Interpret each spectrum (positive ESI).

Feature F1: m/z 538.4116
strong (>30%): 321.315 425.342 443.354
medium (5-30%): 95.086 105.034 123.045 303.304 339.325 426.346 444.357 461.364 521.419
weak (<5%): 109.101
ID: Best ion formula, uncertain: C31H56NO6+. RT 12.6 min.
Assigned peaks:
  461.364 C29H49O4+ (C2H7NO2 lost)
  443.354 C29H47O3+ (C2H9NO3 lost)
  425.342 C29H45O2+
  339.325 C22H43O2+
  321.315 C22H41O+
  303.304 C22H39+
  123.045 C7H7O2+
  109.101 C8H13+
  105.034 C7H5O+
  95.086 C7H11+

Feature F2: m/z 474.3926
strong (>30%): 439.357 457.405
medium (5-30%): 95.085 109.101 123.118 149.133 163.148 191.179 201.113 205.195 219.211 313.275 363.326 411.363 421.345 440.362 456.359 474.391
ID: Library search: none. No confident formula. Losses from the precursor: H2O + NH3 to 439.357. By mass alone: 109.101 C8H13+, 95.085 C7H11+. RT 12.7 min.

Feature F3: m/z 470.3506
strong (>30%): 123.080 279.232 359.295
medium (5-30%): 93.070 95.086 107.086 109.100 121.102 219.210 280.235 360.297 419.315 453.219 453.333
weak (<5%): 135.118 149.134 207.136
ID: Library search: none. No confident formula. By mass alone: 107.086 C8H11+, 95.086 C7H11+, 93.070 C7H9+. RT 12.7 min.

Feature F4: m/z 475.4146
strong (>30%): 439.394 457.405 475.416
medium (5-30%): 95.086 109.101 121.102 147.117 149.133 161.134 165.127 175.148 421.383 439.355 440.359 440.397 441.373 458.408 459.383
ID: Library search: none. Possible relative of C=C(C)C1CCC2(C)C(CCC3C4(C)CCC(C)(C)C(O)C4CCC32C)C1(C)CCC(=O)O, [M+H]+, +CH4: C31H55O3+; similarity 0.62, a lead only. Formula candidates: C31H55O3+, score 0.86. If right, neutral C31H54O3, [M+H]+. If C31H55O3+: assigned ions: 459.383 C30H51O3+, 457.405 C31H53O2+, 441.373 C30H49O2+, 439.394 C31H51O+, 421.383 C31H49+, 165.127 C11H17O+, 109.101 C8H13+, 95.086 C7H11+. Losses from the precursor: H2O to 457.405, 2 H2O to 439.394. RT 12.7 min.

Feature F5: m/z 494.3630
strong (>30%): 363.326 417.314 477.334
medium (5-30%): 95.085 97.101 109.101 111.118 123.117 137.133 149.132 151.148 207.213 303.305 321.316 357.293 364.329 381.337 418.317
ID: Best ion formula, uncertain: C30H49NNaO3+. Another ion of the same compound would help confirm this. RT 12.7 min.
Assigned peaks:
  477.334 C30H46NaO3+ (NH3 lost)
  417.314 C28H42NaO+ (C2H7NO2 lost)
  151.148 C11H19+
  137.133 C10H17+
  111.118 C8H15+
  109.101 C8H13+
  97.101 C7H13+
  95.085 C7H11+

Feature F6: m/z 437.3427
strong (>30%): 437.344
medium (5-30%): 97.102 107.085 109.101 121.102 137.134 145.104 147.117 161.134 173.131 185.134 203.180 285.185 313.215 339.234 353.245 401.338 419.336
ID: The ion is C30H45O2+. RT 12.7 min.
Assigned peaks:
  437.344 precursor
  339.234 C23H31O2+ (C7H14 lost)
  285.185 C19H25O2+
  203.180 C15H23+
  185.134 C14H17+
  109.101 C8H13+
  107.085 C8H11+
  97.102 C7H13+

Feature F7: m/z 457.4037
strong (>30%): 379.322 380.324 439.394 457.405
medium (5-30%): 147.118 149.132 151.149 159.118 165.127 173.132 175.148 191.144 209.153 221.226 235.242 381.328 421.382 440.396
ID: Best ion formula, uncertain: C31H53O2+. Some main peaks are unassigned, so the spectrum may be mixed. RT 12.7 min.

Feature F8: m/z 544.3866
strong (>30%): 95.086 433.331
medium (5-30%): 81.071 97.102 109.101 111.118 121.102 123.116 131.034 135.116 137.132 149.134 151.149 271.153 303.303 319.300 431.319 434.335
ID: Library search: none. No confident formula. By mass alone: 151.149 C11H19+, 111.118 C8H15+, 109.101 C8H13+, 97.102 C7H13+, 95.086 C7H11+, 81.071 C6H9+. RT 12.7 min.

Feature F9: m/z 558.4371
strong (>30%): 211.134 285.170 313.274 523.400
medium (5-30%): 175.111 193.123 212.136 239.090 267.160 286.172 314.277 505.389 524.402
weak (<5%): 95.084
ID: Best ion formula, uncertain: C31H60NO7+. RT 12.7 min.
Assigned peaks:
  523.400 C31H55O6+ (H2O + NH3 lost)
  505.389 C31H53O5+ (2 H2O + NH3 lost)
  313.274 C19H37O3+
  285.170 C15H25O5+
  267.160 C15H23O4+
  211.134 C12H19O3+
  193.123 C12H17O2+

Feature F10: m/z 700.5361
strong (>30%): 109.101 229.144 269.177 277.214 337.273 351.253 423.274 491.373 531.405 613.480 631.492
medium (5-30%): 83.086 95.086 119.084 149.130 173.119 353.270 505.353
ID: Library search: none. No confident formula. By mass alone: 109.101 C8H13+, 95.086 C7H11+, 83.086 C6H11+. RT 12.8 min.

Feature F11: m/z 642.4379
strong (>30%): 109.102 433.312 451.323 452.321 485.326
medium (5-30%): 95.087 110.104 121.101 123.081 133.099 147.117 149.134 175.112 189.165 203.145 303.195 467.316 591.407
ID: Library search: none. No confident formula. By mass alone: 109.102 C8H13+, 95.087 C7H11+. RT 12.8 min.

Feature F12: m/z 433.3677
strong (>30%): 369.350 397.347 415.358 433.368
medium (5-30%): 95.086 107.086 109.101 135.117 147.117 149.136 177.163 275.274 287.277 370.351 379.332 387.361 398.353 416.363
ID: Ion C28H49O3+, likely [M+H]+ of C28H48O3; structure open. RT 12.8 min.
Assigned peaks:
  433.368 precursor
  415.358 C28H47O2+ (H2O lost)
  397.347 C28H45O+ (2 H2O lost)
  387.361 C27H47O+ (CH2O2 lost)
  275.274 C20H35+
  109.101 C8H13+
  107.086 C8H11+
  95.086 C7H11+

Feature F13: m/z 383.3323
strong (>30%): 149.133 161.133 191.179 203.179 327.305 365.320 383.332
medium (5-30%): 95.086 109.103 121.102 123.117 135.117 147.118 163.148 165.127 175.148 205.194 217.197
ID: The ion is C27H43O+. RT 12.8 min.
Assigned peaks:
  383.332 precursor
  365.320 C27H41+ (H2O lost)
  327.305 C24H39+ (C3H4O lost)
  217.197 C16H25+
  203.179 C15H23+
  165.127 C11H17O+
  109.103 C8H13+
  95.086 C7H11+

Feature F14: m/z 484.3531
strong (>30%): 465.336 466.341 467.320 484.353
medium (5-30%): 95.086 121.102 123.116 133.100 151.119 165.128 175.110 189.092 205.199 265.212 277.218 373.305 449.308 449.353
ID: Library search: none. No confident formula. Losses from the precursor: H2O to 466.341. By mass alone: 95.086 C7H11+. RT 12.8 min.

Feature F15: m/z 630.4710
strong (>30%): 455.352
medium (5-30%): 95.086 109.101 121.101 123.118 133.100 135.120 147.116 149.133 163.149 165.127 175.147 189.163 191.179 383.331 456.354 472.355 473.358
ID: Ion C38H64NO6+, likely [M+NH4]+ of C38H60O6; structure open. RT 12.8 min.
Assigned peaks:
  455.352 C30H47O3+
  383.331 C27H43O+
  191.179 C14H23+
  109.101 C8H13+
  95.086 C7H11+

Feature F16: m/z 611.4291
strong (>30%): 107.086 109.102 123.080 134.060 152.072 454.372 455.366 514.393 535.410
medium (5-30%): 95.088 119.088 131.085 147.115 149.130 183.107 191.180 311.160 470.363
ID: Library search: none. No confident formula. By mass alone: 152.072 C8H10NO2+, 109.102 C8H13+, 107.086 C8H11+. RT 12.8 min.

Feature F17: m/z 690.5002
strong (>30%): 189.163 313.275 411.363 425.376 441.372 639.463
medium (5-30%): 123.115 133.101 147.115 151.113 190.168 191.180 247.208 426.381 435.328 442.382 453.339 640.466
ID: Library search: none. No confident formula. By mass alone: 151.113 C10H15O+. RT 12.9 min.

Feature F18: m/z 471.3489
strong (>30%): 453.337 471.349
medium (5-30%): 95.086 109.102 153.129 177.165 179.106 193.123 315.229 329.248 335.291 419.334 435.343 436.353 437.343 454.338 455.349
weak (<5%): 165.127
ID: Ion C30H47O4+, likely [M+H]+ of C30H46O4; structure open. RT 12.9 min.
Assigned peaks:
  471.349 precursor
  453.337 C30H45O3+ (H2O lost)
  329.248 C22H33O2+
  193.123 C12H17O2+
  179.106 C11H15O2+
  177.165 C13H21+
  165.127 C11H17O+
  153.129 C10H17O+
  109.102 C8H13+
  95.086 C7H11+
Structure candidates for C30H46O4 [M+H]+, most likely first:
  0.21 Kadsuracoccinic acid C, C=C(C)C1CCC2C(=CCC3(C)C(C(C)CCC=C(C)C(=O)O)CCC23C)C1(C)CCC(=O)O
  0.07 Nigranoic acid, C=C(C)C1CCC2C3(C)CCC(C(C)CCC=C(C)C(=O)O)C3(C)CCC23CC13CCC(=O)O
  0.03 Lippiolidolic acid, C=C(C)C1OC(=O)CC2(C)CCC3(C)C(CCC4C(C)(CCC(=O)O)C(C(=C)C)CCC43C)C12
  0.69 not listed

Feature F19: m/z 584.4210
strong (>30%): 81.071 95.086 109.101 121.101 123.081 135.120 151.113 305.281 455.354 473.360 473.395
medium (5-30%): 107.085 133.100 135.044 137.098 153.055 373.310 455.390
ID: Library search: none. No confident formula. By mass alone: 151.113 C10H15O+, 109.101 C8H13+, 107.085 C8H11+, 95.086 C7H11+, 81.071 C6H9+. RT 12.9 min.

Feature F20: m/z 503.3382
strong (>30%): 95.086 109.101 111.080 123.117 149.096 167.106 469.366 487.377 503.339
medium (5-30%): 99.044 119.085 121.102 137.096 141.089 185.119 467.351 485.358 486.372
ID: Best ion formula, uncertain: C30H47O6+. RT 12.9 min.
Assigned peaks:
  503.339 precursor
  185.119 C10H17O3+
  149.096 C10H13O+
  137.096 C9H13O+
  111.080 C7H11O+
  109.101 C8H13+
  99.044 C5H7O2+
  95.086 C7H11+

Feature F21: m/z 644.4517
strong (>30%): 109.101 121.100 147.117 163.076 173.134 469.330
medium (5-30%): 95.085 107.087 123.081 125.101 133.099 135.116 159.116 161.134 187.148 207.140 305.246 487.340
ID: Best ion formula, uncertain: C38H62NO7+. A better scan would help confirm this. RT 12.9 min.
Assigned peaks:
  469.330 C30H45O4+
  207.140 C13H19O2+
  187.148 C14H19+
  173.134 C13H17+
  163.076 C10H11O2+
  123.081 C8H11O+
  109.101 C8H13+
  107.087 C8H11+
  95.085 C7H11+

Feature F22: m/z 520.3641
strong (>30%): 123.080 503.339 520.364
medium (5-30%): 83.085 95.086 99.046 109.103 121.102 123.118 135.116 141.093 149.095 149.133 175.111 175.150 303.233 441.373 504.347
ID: Best ion formula, uncertain: C30H50NO6+. RT 12.9 min.
Assigned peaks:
  520.364 precursor
  504.347 C30H48O6+•
  503.339 C30H47O6+ (NH3 lost)
  303.233 C20H31O2+
  175.111 C12H15O+
  123.080 C8H11O+
  109.103 C8H13+
  95.086 C7H11+
  83.085 C6H11+

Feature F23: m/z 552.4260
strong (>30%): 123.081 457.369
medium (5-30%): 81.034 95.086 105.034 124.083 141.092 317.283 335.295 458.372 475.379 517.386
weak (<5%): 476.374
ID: Ion C32H58NO6+, likely [M+NH4]+ of C32H54O6; structure open. RT 13.0 min.
Assigned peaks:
  476.374 C29H50NO4+ (C3H8O2 lost)
  475.379 C30H51O4+ (C2H7NO2 lost)
  457.369 C30H49O3+ (C2H9NO3 lost)
  335.295 C22H39O2+
  317.283 C22H37O+
  141.092 C8H13O2+
  123.081 C8H11O+
  105.034 C7H5O+
  95.086 C7H11+
  81.034 C5H5O+

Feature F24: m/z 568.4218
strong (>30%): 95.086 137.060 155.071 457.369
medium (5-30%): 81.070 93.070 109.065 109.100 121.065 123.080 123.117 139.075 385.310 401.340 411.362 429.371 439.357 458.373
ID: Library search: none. No confident formula. By mass alone: 95.086 C7H11+, 93.070 C7H9+, 81.070 C6H9+. RT 13.0 min.

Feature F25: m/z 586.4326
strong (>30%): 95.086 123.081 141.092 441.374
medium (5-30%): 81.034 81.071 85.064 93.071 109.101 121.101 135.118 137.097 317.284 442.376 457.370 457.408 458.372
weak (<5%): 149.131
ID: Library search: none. No confident formula. By mass alone: 137.097 C9H13O+, 109.101 C8H13+, 95.086 C7H11+, 93.071 C7H9+, 81.071 C6H9+. RT 13.0 min.

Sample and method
Source given for the study: eudicotyledons
MS platform: Maxis II q-TOF
Preparation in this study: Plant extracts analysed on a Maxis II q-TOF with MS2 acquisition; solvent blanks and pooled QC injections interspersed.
Title: Various plant parts
Keywords: Euphorbia, LC-MS
Repository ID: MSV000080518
